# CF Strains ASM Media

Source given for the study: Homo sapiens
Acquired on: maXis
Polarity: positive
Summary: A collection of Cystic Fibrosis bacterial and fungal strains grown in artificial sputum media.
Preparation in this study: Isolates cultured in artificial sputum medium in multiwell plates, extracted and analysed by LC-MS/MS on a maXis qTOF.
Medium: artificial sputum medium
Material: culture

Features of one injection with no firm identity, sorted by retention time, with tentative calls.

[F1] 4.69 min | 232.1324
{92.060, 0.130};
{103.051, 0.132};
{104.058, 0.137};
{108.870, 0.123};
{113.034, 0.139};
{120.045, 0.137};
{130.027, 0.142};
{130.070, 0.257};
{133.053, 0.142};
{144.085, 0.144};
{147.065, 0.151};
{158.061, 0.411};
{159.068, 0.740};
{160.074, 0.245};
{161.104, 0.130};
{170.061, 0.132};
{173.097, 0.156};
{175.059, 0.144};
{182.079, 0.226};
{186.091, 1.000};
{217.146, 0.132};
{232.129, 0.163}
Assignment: Tentative composition C14H18NO2+.

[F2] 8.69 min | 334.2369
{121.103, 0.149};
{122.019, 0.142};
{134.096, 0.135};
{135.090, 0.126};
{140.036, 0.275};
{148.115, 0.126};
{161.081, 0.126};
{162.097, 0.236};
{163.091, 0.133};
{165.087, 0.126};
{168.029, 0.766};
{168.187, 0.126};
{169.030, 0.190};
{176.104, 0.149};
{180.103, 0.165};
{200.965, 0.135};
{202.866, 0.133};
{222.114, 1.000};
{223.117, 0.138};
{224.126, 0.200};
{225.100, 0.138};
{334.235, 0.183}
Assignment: Tentative composition C20H32NO3+. Some main peaks are unassigned, so the spectrum may be mixed.

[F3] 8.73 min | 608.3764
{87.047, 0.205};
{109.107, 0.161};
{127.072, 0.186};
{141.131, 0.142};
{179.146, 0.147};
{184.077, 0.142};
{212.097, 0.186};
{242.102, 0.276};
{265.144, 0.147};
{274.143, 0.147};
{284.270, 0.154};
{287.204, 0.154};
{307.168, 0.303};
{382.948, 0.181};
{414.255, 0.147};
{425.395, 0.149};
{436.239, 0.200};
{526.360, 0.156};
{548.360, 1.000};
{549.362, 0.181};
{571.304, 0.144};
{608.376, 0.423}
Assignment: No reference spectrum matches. No confident formula. Precursor loses C12H20O10 to 284.270.

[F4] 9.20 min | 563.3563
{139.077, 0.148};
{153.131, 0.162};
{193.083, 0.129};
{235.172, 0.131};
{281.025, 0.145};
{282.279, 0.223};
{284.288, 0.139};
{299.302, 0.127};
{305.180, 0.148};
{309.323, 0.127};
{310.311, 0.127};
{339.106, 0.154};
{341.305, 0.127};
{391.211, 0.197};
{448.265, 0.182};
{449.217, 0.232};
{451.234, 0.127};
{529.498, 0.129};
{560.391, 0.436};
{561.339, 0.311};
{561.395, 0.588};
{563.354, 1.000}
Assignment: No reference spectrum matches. No confident formula. Small ions: 139.077 C8H11O2+.

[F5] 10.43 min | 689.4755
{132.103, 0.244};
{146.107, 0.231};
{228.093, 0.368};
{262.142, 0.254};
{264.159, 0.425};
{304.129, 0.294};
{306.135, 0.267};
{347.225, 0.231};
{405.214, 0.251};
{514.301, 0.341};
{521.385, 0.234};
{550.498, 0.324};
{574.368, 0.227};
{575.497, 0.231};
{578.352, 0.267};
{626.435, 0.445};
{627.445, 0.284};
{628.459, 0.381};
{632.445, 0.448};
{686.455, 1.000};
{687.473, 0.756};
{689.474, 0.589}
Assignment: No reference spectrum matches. No confident formula. Small ions: 132.103 C6H14NO2+.

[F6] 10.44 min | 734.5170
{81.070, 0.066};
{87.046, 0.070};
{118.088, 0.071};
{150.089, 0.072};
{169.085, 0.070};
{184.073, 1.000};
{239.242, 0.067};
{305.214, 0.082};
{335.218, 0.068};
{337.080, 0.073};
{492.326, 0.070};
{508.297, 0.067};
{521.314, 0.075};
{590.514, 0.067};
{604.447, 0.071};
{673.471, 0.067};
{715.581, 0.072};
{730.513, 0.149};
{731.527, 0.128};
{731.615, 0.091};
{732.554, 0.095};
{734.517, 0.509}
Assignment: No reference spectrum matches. No confident formula. Small ions: 81.070 C6H9+.

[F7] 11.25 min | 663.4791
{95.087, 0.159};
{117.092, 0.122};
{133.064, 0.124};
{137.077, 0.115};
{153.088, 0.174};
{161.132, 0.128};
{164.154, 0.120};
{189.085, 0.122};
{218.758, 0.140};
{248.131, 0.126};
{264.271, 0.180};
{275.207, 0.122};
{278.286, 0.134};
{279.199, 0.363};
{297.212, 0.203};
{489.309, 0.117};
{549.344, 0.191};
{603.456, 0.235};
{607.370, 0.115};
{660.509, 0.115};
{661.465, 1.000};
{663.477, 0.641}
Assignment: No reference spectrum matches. No confident formula. Precursor loses C2H4O2 to 603.456. Small ions: 117.092 C6H13O2+, 95.087 C7H11+.
